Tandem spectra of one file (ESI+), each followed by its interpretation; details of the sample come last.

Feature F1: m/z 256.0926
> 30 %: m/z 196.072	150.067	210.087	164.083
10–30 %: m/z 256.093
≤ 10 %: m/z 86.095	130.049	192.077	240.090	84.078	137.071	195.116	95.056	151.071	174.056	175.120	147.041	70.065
Tentative formulas, best first: C10H14N3O5+ (score 0.85, explains 50%). Top candidate: [M+H]+ of C10H13N3O5. Under C10H14N3O5+: main product ions: 210.087 C9H12N3O3+, 196.072 C8H10N3O3+, 192.077 C9H10N3O2+, 150.067 C7H8N3O+, 137.071 C7H9N2O+, 70.065 C4H8N+. Precursor loses CH2O2 to 210.087, C2H4O2 to 196.072. tR 0.6 min.

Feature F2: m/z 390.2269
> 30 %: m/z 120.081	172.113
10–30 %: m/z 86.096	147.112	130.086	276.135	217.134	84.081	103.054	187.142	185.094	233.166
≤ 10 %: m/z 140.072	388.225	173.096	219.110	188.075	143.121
Best ion formula, uncertain: C22H32NO5+. (p = 0.76). tR 3.8 min.
Annotated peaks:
276.135: C16H20O4+•
173.096: C12H13O+
130.086: C6H12NO2+
120.081: C8H10N+
103.054: C8H7+
86.096: C5H12N+
84.081: C5H10N+

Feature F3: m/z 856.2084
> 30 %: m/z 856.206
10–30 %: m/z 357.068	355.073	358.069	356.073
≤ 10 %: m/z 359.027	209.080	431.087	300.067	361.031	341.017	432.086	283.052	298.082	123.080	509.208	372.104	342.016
Small ions: 123.080 C8H11O+. tR 10.6 min.

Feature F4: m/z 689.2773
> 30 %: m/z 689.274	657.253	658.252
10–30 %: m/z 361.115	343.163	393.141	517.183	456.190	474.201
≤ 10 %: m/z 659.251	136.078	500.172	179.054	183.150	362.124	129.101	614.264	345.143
Precursor loses CH4O to 657.253. tR 4.0 min.

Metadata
Source: Acinonyx jubatus
Acquired on: maXis
Study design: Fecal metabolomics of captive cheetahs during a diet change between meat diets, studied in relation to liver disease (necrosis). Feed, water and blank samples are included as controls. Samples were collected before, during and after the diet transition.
Health: healthy
Method: C18 positive ESI maXis
Treatment: original diet (Special Beef)
Material: feces
Project: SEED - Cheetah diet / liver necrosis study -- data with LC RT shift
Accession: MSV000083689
